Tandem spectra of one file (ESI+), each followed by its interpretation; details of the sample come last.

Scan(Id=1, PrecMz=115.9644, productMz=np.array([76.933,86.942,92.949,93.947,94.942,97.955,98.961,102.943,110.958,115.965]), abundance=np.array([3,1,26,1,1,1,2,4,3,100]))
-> Likely inorganic or metal-containing ion. Estimated probability 0.80. It comes off at 882 s.

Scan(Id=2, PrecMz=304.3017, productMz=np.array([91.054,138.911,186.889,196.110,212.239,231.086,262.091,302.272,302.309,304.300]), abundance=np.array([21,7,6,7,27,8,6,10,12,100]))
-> Composition C21H38N+; not identified further. A better scan would help confirm this. It comes off at 877 s.

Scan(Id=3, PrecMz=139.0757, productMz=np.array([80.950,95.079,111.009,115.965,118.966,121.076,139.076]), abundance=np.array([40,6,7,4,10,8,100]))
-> Ion formula probably C8H11O2+. It comes off at 872 s.

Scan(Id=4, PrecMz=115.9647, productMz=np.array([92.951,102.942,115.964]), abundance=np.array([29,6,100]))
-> Likely inorganic or metal-containing ion. A better scan would help confirm this. Estimated probability 0.78. It comes off at 879 s.

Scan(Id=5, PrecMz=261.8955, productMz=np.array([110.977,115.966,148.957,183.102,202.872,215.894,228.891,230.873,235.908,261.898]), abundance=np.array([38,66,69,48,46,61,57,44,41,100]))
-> Likely inorganic or metal-containing ion. Estimated probability 0.65. It comes off at 857 s.

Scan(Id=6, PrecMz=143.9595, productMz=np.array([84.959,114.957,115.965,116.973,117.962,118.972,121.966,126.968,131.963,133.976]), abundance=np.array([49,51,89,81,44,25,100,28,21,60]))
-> Likely inorganic or metal-containing ion. Estimated probability 0.80. It comes off at 886 s.

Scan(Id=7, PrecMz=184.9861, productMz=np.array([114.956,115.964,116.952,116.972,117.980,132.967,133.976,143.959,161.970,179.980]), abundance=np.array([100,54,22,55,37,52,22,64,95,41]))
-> Likely inorganic or metal-containing ion. Estimated probability 0.80. It comes off at 884 s.

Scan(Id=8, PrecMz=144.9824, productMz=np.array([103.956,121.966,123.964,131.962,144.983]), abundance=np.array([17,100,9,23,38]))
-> Likely inorganic or metal-containing ion. Estimated probability 0.80. It comes off at 877 s.

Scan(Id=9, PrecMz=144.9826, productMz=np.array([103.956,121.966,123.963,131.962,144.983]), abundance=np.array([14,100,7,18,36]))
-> Likely inorganic or metal-containing ion. A better scan would help confirm this. Estimated probability 0.77. It comes off at 879 s.

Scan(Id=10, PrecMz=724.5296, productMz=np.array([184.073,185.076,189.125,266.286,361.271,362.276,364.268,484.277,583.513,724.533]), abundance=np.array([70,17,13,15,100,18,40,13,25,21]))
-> Composition C41H75NO7P+; not identified further. It comes off at 876 s.

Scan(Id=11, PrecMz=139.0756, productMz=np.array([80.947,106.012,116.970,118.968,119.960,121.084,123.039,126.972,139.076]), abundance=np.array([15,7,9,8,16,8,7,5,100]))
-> Likely formula C8H10O2 ([M+H]+, ion C8H11O2+). It comes off at 858 s.

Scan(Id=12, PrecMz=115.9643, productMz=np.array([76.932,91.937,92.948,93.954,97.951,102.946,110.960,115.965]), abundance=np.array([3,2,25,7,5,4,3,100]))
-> Likely inorganic or metal-containing ion. Estimated probability 0.80. It comes off at 881 s.

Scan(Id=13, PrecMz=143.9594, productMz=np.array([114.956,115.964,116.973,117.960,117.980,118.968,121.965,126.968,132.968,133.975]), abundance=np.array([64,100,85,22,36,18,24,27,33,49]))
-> Likely inorganic or metal-containing ion. Estimated probability 0.80. It comes off at 883 s.

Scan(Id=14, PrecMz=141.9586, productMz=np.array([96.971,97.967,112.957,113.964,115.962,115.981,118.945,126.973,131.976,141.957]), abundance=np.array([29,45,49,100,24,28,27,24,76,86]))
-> Likely inorganic or metal-containing ion. Estimated probability 0.65. It comes off at 887 s.

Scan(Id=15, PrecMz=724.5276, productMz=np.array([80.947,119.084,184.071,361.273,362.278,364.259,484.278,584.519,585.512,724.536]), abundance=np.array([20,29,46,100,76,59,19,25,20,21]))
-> Composition C41H75NO7P+; not identified further. It comes off at 874 s.

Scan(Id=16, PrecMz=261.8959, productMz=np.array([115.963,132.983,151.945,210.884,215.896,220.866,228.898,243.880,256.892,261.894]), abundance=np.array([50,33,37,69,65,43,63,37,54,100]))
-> Ion formula probably C4H2BrNNaO6+. A better scan would help confirm this. Some main peaks are unassigned, so the spectrum may be mixed. It comes off at 859 s.

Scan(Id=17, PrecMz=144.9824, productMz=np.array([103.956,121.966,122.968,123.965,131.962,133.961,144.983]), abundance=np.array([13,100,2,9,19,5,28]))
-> Ion formula probably C5H2N2NaS+. The call may need more than this one scan. Some main peaks are unassigned, so the spectrum may be mixed. It comes off at 880 s.

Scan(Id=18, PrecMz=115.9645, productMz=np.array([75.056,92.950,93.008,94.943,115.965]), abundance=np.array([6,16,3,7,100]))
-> Likely inorganic or metal-containing ion. Estimated probability 0.65. It comes off at 880 s.

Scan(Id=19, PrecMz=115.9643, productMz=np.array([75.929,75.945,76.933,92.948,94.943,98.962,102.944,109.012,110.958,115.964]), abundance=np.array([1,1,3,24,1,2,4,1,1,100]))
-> Likely inorganic or metal-containing ion. Estimated probability 0.80. It comes off at 883 s.

Scan(Id=20, PrecMz=582.5962, productMz=np.array([80.949,196.867,281.297,282.280,282.333,283.290,299.303,344.779,537.537,538.542]), abundance=np.array([15,21,17,100,15,20,27,14,49,16]), ann=["","","","C18H36NO+","","","","","C34H69N2O2+ loss of C2H7N",""])
-> Ion formula probably C36H76N3O2+. A better scan would help confirm this. Estimated probability 0.65. It comes off at 876 s.
Ranked candidates for C36H72N2O2 [M+NH4]+: 0.44 N-[2-(hexadecanoylamino)ethyl]octadecanamide, CCCCCCCCCCCCCCCCCC(=O)NCCNC(=O)CCCCCCCCCCCCCCC; 0.56 something else

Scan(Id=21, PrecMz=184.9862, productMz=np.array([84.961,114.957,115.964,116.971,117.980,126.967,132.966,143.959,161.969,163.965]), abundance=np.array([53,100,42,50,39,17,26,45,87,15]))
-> Likely inorganic or metal-containing ion. Estimated probability 0.80. It comes off at 886 s.

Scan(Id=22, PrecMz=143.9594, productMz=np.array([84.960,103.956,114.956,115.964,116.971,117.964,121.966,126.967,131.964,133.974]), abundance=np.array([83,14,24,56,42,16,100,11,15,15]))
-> Likely inorganic or metal-containing ion. Estimated probability 0.80. It comes off at 886 s.

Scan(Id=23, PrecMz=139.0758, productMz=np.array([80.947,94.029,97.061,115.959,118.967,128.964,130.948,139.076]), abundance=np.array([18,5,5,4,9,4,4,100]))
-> Ion formula probably C8H11O2+. A better scan would help confirm this. It comes off at 868 s.

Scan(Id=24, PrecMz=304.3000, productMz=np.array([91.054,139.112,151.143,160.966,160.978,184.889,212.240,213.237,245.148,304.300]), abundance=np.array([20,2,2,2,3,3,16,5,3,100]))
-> Composition C21H38N+; not identified further. A better scan would help confirm this. It comes off at 879 s.

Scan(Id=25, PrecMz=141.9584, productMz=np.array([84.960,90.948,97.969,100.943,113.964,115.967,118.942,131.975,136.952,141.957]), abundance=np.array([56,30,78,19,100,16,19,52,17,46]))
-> Likely inorganic or metal-containing ion. Estimated probability 0.80. It comes off at 889 s.

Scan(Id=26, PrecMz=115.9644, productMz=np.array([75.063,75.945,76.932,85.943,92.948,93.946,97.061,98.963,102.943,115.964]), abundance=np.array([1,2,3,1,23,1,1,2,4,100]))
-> Likely inorganic or metal-containing ion. Estimated probability 0.80. It comes off at 885 s.

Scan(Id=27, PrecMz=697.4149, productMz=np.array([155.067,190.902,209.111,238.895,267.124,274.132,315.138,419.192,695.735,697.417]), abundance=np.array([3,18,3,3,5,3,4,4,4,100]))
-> No formula scored well. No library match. It comes off at 856 s.

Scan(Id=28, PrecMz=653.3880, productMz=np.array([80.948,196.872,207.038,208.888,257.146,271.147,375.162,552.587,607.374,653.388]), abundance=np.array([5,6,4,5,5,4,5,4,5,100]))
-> Likely siloxane background ion. A better scan would help confirm this. Estimated probability 0.93. It comes off at 876 s.

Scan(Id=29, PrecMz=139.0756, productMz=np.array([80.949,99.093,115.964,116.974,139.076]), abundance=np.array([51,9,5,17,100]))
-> Ion formula probably C8H11O2+. A better scan would help confirm this. It comes off at 865 s.

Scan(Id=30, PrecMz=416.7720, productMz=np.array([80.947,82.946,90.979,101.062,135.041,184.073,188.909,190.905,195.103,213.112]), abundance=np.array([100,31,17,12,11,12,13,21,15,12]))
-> No formula scored well. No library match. It comes off at 869 s.

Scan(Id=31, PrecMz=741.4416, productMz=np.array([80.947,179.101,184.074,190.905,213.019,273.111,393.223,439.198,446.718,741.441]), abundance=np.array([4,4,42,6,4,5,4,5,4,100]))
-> Likely siloxane background ion. A better scan would help confirm this. Estimated probability 0.92. It comes off at 850 s.

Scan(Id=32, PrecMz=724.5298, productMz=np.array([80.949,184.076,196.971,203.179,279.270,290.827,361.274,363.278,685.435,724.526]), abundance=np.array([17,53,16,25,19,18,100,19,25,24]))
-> Ion formula probably C41H75NO7P+. It comes off at 864 s.

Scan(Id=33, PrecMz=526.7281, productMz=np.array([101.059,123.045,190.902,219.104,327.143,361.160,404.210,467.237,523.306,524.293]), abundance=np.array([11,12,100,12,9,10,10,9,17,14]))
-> No formula scored well. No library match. It comes off at 860 s.

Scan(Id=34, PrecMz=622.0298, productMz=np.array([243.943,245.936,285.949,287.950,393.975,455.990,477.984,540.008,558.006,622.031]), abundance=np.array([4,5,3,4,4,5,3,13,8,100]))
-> No formula scored well. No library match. It comes off at 889 s.

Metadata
Organism or sample type: Homo sapiens
Mass spectrometer: maXis 4G
Preparation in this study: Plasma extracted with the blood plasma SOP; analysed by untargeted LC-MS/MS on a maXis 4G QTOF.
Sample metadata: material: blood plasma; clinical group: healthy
Data set: Nobel twin study blood plasma
